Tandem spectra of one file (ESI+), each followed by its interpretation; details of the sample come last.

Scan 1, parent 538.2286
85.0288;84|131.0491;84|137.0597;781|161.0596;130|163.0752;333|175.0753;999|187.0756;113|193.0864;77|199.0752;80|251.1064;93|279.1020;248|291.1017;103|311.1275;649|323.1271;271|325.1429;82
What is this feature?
Tentatively COc1cc(C2Oc3c(OC)cc(C=CCO)cc3C2COC2OC(CO)C(O)C(O)C2O)ccc1O or a related isomer (C26H32O11, [M+NH4]+). Confidence 0.52. RT 286 s.
Assigned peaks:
  m/z 85.0288 C4H5O2+
  m/z 131.0491 C9H7O+
  m/z 137.0597 C8H9O2+
  m/z 161.0596 C10H9O2+
  m/z 163.0752 C10H11O2+
  m/z 175.0753 C11H11O2+
  m/z 187.0756 C12H11O2+
  m/z 193.0864 C11H13O3+
  m/z 199.0752 C13H11O2+
  m/z 251.1064 C17H15O2+
  m/z 279.1020 C18H15O3+
  m/z 291.1017 C19H15O3+
  m/z 311.1275 C19H19O4+
  m/z 325.1429 C20H21O4+
Candidates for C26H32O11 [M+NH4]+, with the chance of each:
  Dehydrodiconiferyl alcohol 4-O-beta-D-glucopyranoside, COc1cc(C2Oc3c(OC)cc(C=CCO)cc3C2CO)ccc1OC1OC(CO)C(O)C(O)C1O 30%
  COc1cc(C2Oc3c(OC)cc(C=CCO)cc3C2COC2OC(CO)C(O)C(O)C2O)ccc1O 5%
  COc1cc(C2Oc3c(OC)cc(C=CCOC4OC(CO)C(O)C(O)C4O)cc3C2CO)ccc1O 5%
  none of these 60%

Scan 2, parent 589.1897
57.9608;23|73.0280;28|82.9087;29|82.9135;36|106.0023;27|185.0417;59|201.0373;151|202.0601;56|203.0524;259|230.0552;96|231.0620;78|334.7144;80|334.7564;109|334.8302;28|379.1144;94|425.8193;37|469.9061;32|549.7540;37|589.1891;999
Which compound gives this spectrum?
Ion C27H34NaO13+, likely [M+Na]+ of C27H34O13; structure open. Confidence 0.88. RT 287 s.
Assigned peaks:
  m/z 73.0280 C3H5O2+
  m/z 185.0417 C6H10NaO5+
  m/z 201.0373 C6H10NaO6+
  m/z 202.0601 C10H11NaO3+•
  m/z 203.0524 C6H12NaO6+
  m/z 230.0552 C11H11NaO4+•
  m/z 231.0620 C11H12NaO4+
  m/z 379.1144 C20H20NaO6+
  m/z 589.1891 C27H34NaO13+ precursor

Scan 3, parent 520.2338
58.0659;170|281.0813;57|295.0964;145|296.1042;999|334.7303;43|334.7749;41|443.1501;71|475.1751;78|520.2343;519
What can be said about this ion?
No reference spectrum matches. Ranked ion formulas (unconfirmed): C30H34NO7+, score 0.24. RT 287 s.

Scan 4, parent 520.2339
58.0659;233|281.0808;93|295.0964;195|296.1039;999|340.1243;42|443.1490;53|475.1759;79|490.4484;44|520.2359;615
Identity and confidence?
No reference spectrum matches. Ranked ion formulas (unconfirmed): C30H34NO7+, score 0.22. RT 288 s.

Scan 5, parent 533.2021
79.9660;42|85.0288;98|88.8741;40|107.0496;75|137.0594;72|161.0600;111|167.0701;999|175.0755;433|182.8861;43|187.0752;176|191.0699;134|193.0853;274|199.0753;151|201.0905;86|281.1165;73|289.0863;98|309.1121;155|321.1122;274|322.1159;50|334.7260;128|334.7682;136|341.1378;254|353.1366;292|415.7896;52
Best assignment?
Tentatively COc1cc(C2Oc3c(OC)cc(C=CCO)cc3C2COC2OC(CO)C(O)C(O)C2O)cc(OC)c1O or a related isomer (C27H34O12, [M+H-H2O]+). Confidence 0.51. RT 292 s.
Assigned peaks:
  m/z 85.0288 C4H5O2+
  m/z 107.0496 C7H7O+
  m/z 137.0594 C8H9O2+
  m/z 161.0600 C10H9O2+
  m/z 167.0701 C9H11O3+
  m/z 175.0755 C11H11O2+
  m/z 187.0752 C12H11O2+
  m/z 191.0699 C11H11O3+
  m/z 193.0853 C11H13O3+
  m/z 199.0753 C13H11O2+
  m/z 201.0905 C13H13O2+
  m/z 289.0863 C19H13O3+
  m/z 309.1121 C19H17O4+
  m/z 321.1122 C20H17O4+
  m/z 341.1378 C20H21O5+

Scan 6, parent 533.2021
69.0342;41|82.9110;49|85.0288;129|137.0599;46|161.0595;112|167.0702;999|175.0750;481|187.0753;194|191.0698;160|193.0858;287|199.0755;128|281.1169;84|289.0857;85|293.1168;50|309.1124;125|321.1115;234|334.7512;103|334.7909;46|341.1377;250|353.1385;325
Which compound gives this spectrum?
Tentatively COc1cc(C2Oc3c(OC)cc(C=CCO)cc3C2COC2OC(CO)C(O)C(O)C2O)cc(OC)c1O or a related isomer (C27H34O12, [M+H-H2O]+). Confidence 0.51. RT 293 s.
Assigned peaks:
  m/z 69.0342 C4H5O+
  m/z 85.0288 C4H5O2+
  m/z 137.0599 C8H9O2+
  m/z 161.0595 C10H9O2+
  m/z 167.0702 C9H11O3+
  m/z 175.0750 C11H11O2+
  m/z 187.0753 C12H11O2+
  m/z 191.0698 C11H11O3+
  m/z 193.0858 C11H13O3+
  m/z 199.0755 C13H11O2+
  m/z 281.1169 C18H17O3+
  m/z 289.0857 C19H13O3+
  m/z 293.1168 C19H17O3+
  m/z 309.1124 C19H17O4+
  m/z 321.1115 C20H17O4+
  m/z 341.1377 C20H21O5+
  m/z 353.1385 C21H21O5+

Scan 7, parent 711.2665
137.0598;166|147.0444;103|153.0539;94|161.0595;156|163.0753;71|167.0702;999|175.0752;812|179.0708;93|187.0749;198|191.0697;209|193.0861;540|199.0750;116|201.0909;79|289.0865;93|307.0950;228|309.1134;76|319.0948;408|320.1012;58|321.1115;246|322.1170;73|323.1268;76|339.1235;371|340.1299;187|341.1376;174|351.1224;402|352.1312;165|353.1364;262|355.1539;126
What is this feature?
Tentative composition C37H43O14+. Confidence 0.88. RT 293 s.
Assigned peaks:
  m/z 137.0598 C8H9O2+
  m/z 147.0444 C9H7O2+
  m/z 153.0539 C8H9O3+
  m/z 161.0595 C10H9O2+
  m/z 163.0753 C10H11O2+
  m/z 167.0702 C9H11O3+
  m/z 175.0752 C11H11O2+
  m/z 179.0708 C10H11O3+
  m/z 187.0749 C12H11O2+
  m/z 191.0697 C11H11O3+
  m/z 193.0861 C11H13O3+
  m/z 199.0750 C13H11O2+
  m/z 201.0909 C13H13O2+
  m/z 289.0865 C19H13O3+
  m/z 309.1134 C19H17O4+
  m/z 321.1115 C20H17O4+
  m/z 339.1235 C20H19O5+
  m/z 340.1299 C20H20O5+•
  m/z 341.1376 C20H21O5+
  m/z 351.1224 C21H19O5+
  m/z 352.1312 C21H20O5+•
  m/z 355.1539 C21H23O5+

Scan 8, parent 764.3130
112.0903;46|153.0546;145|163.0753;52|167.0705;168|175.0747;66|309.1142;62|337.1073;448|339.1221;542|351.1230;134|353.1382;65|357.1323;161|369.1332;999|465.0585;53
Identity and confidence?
Ion C37H50NO16+, likely [M+NH4]+ of C37H46O16; structure open. Confidence 0.89. RT 293 s.
Assigned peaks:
  m/z 153.0546 C8H9O3+
  m/z 163.0753 C10H11O2+
  m/z 167.0705 C9H11O3+
  m/z 175.0747 C11H11O2+
  m/z 337.1073 C20H17O5+
  m/z 339.1221 C20H19O5+
  m/z 351.1230 C21H19O5+
  m/z 353.1382 C21H21O5+
  m/z 369.1332 C21H21O6+

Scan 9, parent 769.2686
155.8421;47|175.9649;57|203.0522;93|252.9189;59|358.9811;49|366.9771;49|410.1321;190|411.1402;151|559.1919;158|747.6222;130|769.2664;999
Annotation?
Ion formula C37H46NaO16+; adduct and structure open. A better scan would help confirm this. RT 295 s.

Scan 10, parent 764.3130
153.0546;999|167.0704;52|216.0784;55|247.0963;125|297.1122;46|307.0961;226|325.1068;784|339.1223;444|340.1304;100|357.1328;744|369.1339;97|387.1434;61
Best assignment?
Tentatively COc1cc(C(O)C(CO)Oc2c(OC)cc(C3Oc4c(OC)cc(C=CCO)cc4C3COC3OC(CO)C(O)C(O)C3O)cc2OC)ccc1O or a related isomer (C37H46O16, [M+NH4]+). Confidence 0.50. RT 295 s.
Assigned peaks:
  m/z 153.0546 C8H9O3+
  m/z 167.0704 C9H11O3+
  m/z 247.0963 C14H15O4+
  m/z 297.1122 C18H17O4+
  m/z 307.0961 C19H15O4+
  m/z 325.1068 C19H17O5+
  m/z 339.1223 C20H19O5+
  m/z 357.1328 C20H21O6+
  m/z 369.1339 C21H21O6+
  m/z 387.1434 C21H23O7+
Candidates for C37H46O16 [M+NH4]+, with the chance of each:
  COc1cc(C(O)C(CO)Oc2c(OC)cc(C3Oc4c(OC)cc(C=CCO)cc4C3COC3OC(CO)C(O)C(O)C3O)cc2OC)ccc1O 13%
  COc1cc(C(O)C(CO)Oc2c(OC)cc(C3Oc4c(OC)cc(C=CCO)cc4C3CO)cc2OC)ccc1OC1OC(CO)C(O)C(O)C1O (in silico) 3%
  none of these 84%

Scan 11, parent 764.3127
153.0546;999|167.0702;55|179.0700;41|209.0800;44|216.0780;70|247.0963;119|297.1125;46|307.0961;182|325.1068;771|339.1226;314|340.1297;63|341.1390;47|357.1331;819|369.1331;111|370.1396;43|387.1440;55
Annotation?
Tentatively COc1cc(C(O)C(CO)Oc2c(OC)cc(C3Oc4c(OC)cc(C=CCO)cc4C3COC3OC(CO)C(O)C(O)C3O)cc2OC)ccc1O or a related isomer (C37H46O16, [M+NH4]+). Confidence 0.50. RT 296 s.
Assigned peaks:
  m/z 153.0546 C8H9O3+
  m/z 167.0702 C9H11O3+
  m/z 179.0700 C10H11O3+
  m/z 247.0963 C14H15O4+
  m/z 297.1125 C18H17O4+
  m/z 307.0961 C19H15O4+
  m/z 325.1068 C19H17O5+
  m/z 339.1226 C20H19O5+
  m/z 341.1390 C20H21O5+
  m/z 357.1331 C20H21O6+
  m/z 369.1331 C21H21O6+
  m/z 387.1440 C21H23O7+
Candidates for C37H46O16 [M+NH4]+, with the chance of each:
  COc1cc(C(O)C(CO)Oc2c(OC)cc(C3Oc4c(OC)cc(C=CCO)cc4C3COC3OC(CO)C(O)C(O)C3O)cc2OC)ccc1O 13%
  COc1cc(C(O)C(CO)Oc2c(OC)cc(C3Oc4c(OC)cc(C=CCO)cc4C3CO)cc2OC)ccc1OC1OC(CO)C(O)C(O)C1O (in silico) 3%
  none of these 84%

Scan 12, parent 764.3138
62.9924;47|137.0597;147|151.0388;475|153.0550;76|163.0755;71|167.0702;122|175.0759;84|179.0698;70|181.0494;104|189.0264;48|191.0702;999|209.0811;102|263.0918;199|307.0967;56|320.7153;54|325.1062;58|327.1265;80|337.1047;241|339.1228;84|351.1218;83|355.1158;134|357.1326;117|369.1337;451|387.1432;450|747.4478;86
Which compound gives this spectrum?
Tentatively COc1cc(C2OC(c3cc(OC)c(OC(CO)C(O)c4ccc(OC5OC(CO)C(O)C(O)C5O)c(OC)c4)c(OC)c3)C3COCC23)ccc1O or a related isomer (C37H46O16, [M+NH4]+). Confidence 0.52. RT 299 s.
Assigned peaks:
  m/z 137.0597 C8H9O2+
  m/z 151.0388 C8H7O3+
  m/z 153.0550 C8H9O3+
  m/z 163.0755 C10H11O2+
  m/z 167.0702 C9H11O3+
  m/z 175.0759 C11H11O2+
  m/z 179.0698 C10H11O3+
  m/z 181.0494 C9H9O4+
  m/z 191.0702 C11H11O3+
  m/z 209.0811 C11H13O4+
  m/z 263.0918 C14H15O5+
  m/z 307.0967 C19H15O4+
  m/z 325.1062 C19H17O5+
  m/z 339.1228 C20H19O5+
  m/z 357.1326 C20H21O6+
  m/z 369.1337 C21H21O6+
  m/z 387.1432 C21H23O7+

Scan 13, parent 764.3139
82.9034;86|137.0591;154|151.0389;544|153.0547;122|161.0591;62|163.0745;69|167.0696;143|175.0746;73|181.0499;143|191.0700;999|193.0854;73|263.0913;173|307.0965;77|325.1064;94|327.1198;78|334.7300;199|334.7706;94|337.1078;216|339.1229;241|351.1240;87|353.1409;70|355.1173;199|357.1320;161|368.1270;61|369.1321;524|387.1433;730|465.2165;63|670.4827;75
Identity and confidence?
Tentatively COc1cc(C2OC(c3cc(OC)c(OC(CO)C(O)c4ccc(OC5OC(CO)C(O)C(O)C5O)c(OC)c4)c(OC)c3)C3COCC23)ccc1O or a related isomer (C37H46O16, [M+NH4]+). Confidence 0.52. RT 299 s.
Assigned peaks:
  m/z 137.0591 C8H9O2+
  m/z 151.0389 C8H7O3+
  m/z 153.0547 C8H9O3+
  m/z 161.0591 C10H9O2+
  m/z 163.0745 C10H11O2+
  m/z 167.0696 C9H11O3+
  m/z 175.0746 C11H11O2+
  m/z 181.0499 C9H9O4+
  m/z 191.0700 C11H11O3+
  m/z 193.0854 C11H13O3+
  m/z 263.0913 C14H15O5+
  m/z 307.0965 C19H15O4+
  m/z 325.1064 C19H17O5+
  m/z 337.1078 C20H17O5+
  m/z 339.1229 C20H19O5+
  m/z 351.1240 C21H19O5+
  m/z 355.1173 C20H19O6+
  m/z 387.1433 C21H23O7+

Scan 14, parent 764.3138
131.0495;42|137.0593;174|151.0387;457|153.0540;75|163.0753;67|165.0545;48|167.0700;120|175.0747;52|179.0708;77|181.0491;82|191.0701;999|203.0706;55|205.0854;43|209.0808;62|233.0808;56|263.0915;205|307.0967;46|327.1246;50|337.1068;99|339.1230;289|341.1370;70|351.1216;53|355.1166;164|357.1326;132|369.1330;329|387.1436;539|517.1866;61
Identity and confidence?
Tentatively COc1cc(C2OC(c3cc(OC)c(OC(CO)C(O)c4ccc(OC5OC(CO)C(O)C(O)C5O)c(OC)c4)c(OC)c3)C3COCC23)ccc1O or a related isomer (C37H46O16, [M+NH4]+). Confidence 0.52. RT 300 s.
Assigned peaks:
  m/z 131.0495 C9H7O+
  m/z 137.0593 C8H9O2+
  m/z 151.0387 C8H7O3+
  m/z 153.0540 C8H9O3+
  m/z 163.0753 C10H11O2+
  m/z 165.0545 C9H9O3+
  m/z 167.0700 C9H11O3+
  m/z 175.0747 C11H11O2+
  m/z 179.0708 C10H11O3+
  m/z 181.0491 C9H9O4+
  m/z 191.0701 C11H11O3+
  m/z 203.0706 C12H11O3+
  m/z 205.0854 C12H13O3+
  m/z 209.0808 C11H13O4+
  m/z 233.0808 C13H13O4+
  m/z 263.0915 C14H15O5+
  m/z 307.0967 C19H15O4+
  m/z 337.1068 C20H17O5+
  m/z 339.1230 C20H19O5+
  m/z 357.1326 C20H21O6+
  m/z 369.1330 C21H21O6+
  m/z 387.1436 C21H23O7+

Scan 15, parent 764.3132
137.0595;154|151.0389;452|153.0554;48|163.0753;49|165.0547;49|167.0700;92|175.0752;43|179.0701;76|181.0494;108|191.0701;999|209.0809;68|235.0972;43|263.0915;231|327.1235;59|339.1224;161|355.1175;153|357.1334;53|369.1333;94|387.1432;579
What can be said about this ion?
Tentatively COc1cc(C2OC(c3cc(OC)c(OC(CO)C(O)c4ccc(OC5OC(CO)C(O)C(O)C5O)c(OC)c4)c(OC)c3)C3COCC23)ccc1O or a related isomer (C37H46O16, [M+NH4]+). Likely class: Lignan glycosides. Confidence 0.52. RT 301 s.
Assigned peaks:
  m/z 137.0595 C8H9O2+
  m/z 151.0389 C8H7O3+
  m/z 153.0554 C8H9O3+
  m/z 163.0753 C10H11O2+
  m/z 165.0547 C9H9O3+
  m/z 167.0700 C9H11O3+
  m/z 175.0752 C11H11O2+
  m/z 179.0701 C10H11O3+
  m/z 181.0494 C9H9O4+
  m/z 191.0701 C11H11O3+
  m/z 209.0809 C11H13O4+
  m/z 235.0972 C13H15O4+
  m/z 263.0915 C14H15O5+
  m/z 327.1235 C19H19O5+
  m/z 339.1224 C20H19O5+
  m/z 355.1175 C20H19O6+
  m/z 357.1334 C20H21O6+
  m/z 369.1333 C21H21O6+
  m/z 387.1432 C21H23O7+

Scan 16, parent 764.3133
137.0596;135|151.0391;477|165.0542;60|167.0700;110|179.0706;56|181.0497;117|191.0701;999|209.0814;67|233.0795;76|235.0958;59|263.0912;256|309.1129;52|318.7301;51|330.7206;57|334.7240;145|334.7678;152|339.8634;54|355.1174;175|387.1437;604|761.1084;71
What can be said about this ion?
Tentatively COc1cc(C2OC(c3cc(OC)c(OC(CO)C(O)c4ccc(OC5OC(CO)C(O)C(O)C5O)c(OC)c4)c(OC)c3)C3COCC23)ccc1O or a related isomer (C37H46O16, [M+NH4]+). Confidence 0.52. RT 302 s.
Assigned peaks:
  m/z 137.0596 C8H9O2+
  m/z 151.0391 C8H7O3+
  m/z 165.0542 C9H9O3+
  m/z 167.0700 C9H11O3+
  m/z 179.0706 C10H11O3+
  m/z 181.0497 C9H9O4+
  m/z 191.0701 C11H11O3+
  m/z 209.0814 C11H13O4+
  m/z 235.0958 C13H15O4+
  m/z 263.0912 C14H15O5+
  m/z 309.1129 C19H17O4+
  m/z 355.1174 C20H19O6+
  m/z 387.1437 C21H23O7+

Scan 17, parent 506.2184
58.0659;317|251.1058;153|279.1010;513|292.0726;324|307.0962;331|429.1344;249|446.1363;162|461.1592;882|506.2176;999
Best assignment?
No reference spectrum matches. Ranked ion formulas (unconfirmed): C29H32NO7+, score 0.17. RT 303 s.

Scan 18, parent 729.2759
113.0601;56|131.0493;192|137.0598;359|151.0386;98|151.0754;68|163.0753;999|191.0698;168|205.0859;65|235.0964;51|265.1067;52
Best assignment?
Tentative composition C37H45O15+. Confidence 0.65. RT 307 s.
Assigned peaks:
  m/z 113.0601 C6H9O2+
  m/z 131.0493 C9H7O+
  m/z 137.0598 C8H9O2+
  m/z 151.0386 C8H7O3+
  m/z 151.0754 C9H11O2+
  m/z 163.0753 C10H11O2+
  m/z 191.0698 C11H11O3+
  m/z 205.0859 C12H13O3+
  m/z 235.0964 C13H15O4+
  m/z 265.1067 C14H17O5+

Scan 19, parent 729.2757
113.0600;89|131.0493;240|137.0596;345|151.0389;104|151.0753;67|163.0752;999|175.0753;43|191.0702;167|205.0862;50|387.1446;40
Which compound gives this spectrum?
Tentative composition C37H45O15+. Confidence 0.65. RT 307 s.
Assigned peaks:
  m/z 113.0600 C6H9O2+
  m/z 131.0493 C9H7O+
  m/z 137.0596 C8H9O2+
  m/z 151.0389 C8H7O3+
  m/z 151.0753 C9H11O2+
  m/z 163.0752 C10H11O2+
  m/z 175.0753 C11H11O2+
  m/z 191.0702 C11H11O3+
  m/z 205.0862 C12H13O3+
  m/z 387.1446 C21H23O7+

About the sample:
Source: Thalictrum dioicum
MS platform: Orbitrap Fusion
Setting: botanical garden, adult live plants
Material: stem
Project: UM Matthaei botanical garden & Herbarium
